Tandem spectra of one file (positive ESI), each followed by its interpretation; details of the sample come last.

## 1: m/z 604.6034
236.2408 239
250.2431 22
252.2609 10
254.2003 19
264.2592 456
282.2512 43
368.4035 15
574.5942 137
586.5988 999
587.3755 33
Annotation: Composition C40H78NO2+; not identified further. This scan alone may not settle the call. Elutes at 24.6 min.

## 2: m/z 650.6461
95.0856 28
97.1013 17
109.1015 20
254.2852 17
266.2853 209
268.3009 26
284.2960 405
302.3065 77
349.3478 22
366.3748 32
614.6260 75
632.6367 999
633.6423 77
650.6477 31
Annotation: A weak lead: Cer 42:1;O2, C42H83NO3, [M+H]+. (p = 0.67). Elutes at 24.7 min.
Assigned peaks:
  650.6477 = precursor
  632.6367 = C42H82NO2+
  614.6260 = C42H80NO+
  302.3065 = C18H40NO2+
  284.2960 = C18H38NO+
  266.2853 = C18H36N+

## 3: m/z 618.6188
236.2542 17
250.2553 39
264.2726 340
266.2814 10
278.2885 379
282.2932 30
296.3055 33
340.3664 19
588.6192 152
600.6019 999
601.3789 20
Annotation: Tentative composition C41H80NO2+. Elutes at 24.8 min.

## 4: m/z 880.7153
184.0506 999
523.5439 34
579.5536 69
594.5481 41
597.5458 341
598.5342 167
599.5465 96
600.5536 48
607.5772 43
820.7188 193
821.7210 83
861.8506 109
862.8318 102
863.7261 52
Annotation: Likely the lipid PC O-44:4 (C52H98NO7P, [M+H]+). This scan alone may not settle the call. (p = 0.81). Elutes at 24.8 min.
Assigned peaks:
  598.5342 = C36H73NO3P+
  594.5481 = C37H72NO4+
  579.5536 = C41H71O+

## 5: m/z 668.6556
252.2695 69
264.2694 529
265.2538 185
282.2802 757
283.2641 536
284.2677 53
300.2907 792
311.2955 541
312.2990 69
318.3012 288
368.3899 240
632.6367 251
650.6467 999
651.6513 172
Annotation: Likely the lipid Cer 42:0;O3 (C42H85NO4, [M+H]+). (p = 0.75). Elutes at 24.8 min.
Assigned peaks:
  650.6467 = C42H84NO3+
  632.6367 = C42H82NO2+
  368.3899 = C24H50NO+
  318.3012 = C18H40NO3+
  311.2955 = C20H39O2+
  300.2907 = C18H38NO2+
  283.2641 = C18H35O2+
  282.2802 = C18H36NO+
  265.2538 = C18H33O+
  264.2694 = C18H34N+
  252.2695 = C17H34N+

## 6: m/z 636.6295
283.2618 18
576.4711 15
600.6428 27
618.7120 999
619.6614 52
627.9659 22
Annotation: Tentative composition C41H82NO3+. Much of the strong signal is not assigned to this ion. Elutes at 24.9 min.

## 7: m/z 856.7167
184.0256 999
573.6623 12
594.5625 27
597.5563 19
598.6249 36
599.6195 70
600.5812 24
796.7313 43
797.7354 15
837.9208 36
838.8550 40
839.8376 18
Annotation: Tentative composition C50H99NO7P+. This scan alone may not settle the call. Elutes at 24.9 min.

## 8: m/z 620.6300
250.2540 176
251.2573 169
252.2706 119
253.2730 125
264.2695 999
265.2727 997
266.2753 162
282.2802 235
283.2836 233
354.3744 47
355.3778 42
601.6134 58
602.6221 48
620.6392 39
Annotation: Reads as inorganic or metal-containing ion. This scan alone may not settle the call. (p = 0.77). Elutes at 24.9 min.

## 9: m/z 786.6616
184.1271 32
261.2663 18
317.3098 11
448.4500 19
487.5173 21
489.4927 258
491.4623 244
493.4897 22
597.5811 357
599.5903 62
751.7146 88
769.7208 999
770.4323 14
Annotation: Composition C49H88NO6+; not identified further. This scan alone may not settle the call. Much of the strong signal is not assigned to this ion. Elutes at 25.0 min.

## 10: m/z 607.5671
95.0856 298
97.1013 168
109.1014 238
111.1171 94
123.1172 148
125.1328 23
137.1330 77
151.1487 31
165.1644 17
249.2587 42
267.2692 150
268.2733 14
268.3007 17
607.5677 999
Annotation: Composition C39H75O4+; not identified further. Class: Glycerolipids. (p = 1.00). Elutes at 25.0 min.
Assigned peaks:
  607.5677 = precursor
  267.2692 = C18H35O+
  249.2587 = C18H33+
  165.1644 = C12H21+
  151.1487 = C11H19+
  137.1330 = C10H17+
  125.1328 = C9H17+
  123.1172 = C9H15+
  111.1171 = C8H15+
  109.1014 = C8H13+
  97.1013 = C7H13+
  95.0856 = C7H11+

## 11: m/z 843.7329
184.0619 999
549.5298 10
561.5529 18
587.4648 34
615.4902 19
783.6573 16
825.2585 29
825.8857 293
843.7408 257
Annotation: Likely the lipid SM 44:1;O2 (C49H99N2O6P, [M+H]+). This scan alone may not settle the call. (p = 0.90). Elutes at 25.0 min.

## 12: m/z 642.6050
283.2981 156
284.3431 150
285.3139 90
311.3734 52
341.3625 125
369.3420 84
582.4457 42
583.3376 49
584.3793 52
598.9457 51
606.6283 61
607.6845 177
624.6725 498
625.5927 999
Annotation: Tentative composition C39H80NO5+. This scan alone may not settle the call. Elutes at 25.1 min.

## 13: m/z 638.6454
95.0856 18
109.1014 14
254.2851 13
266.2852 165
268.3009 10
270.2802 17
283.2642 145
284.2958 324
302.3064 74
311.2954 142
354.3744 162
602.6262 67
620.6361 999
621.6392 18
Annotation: Likely the lipid Cer 41:0;O2 (C41H83NO3, [M+H]+). (p = 0.82). Elutes at 25.2 min.
Assigned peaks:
  620.6361 = C41H82NO2+
  602.6262 = C41H80NO+
  354.3744 = C23H48NO+
  311.2954 = C20H39O2+
  302.3064 = C18H40NO2+
  284.2958 = C18H38NO+
  283.2642 = C18H35O2+
  266.2852 = C18H36N+

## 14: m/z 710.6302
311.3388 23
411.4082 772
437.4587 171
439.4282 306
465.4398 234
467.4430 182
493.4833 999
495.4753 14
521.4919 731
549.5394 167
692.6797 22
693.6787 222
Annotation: Composition C43H84NO6+; not identified further. This scan alone may not settle the call. Elutes at 25.3 min.

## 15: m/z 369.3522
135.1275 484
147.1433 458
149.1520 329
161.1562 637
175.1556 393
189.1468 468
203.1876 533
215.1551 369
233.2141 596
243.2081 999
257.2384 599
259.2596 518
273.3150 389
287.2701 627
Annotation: Tentative composition C27H45+. This scan alone may not settle the call. Much of the strong signal is not assigned to this ion. Elutes at 25.3 min.

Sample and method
Sample origin: Homo sapiens
Acquired on: LTQ Velos ETD
Study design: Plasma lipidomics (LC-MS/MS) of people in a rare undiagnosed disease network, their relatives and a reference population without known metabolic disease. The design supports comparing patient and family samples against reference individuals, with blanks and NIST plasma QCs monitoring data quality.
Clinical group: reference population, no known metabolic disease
Material: blood plasma
Method: LC-MS/MS lipidomics positive mode
Dataset: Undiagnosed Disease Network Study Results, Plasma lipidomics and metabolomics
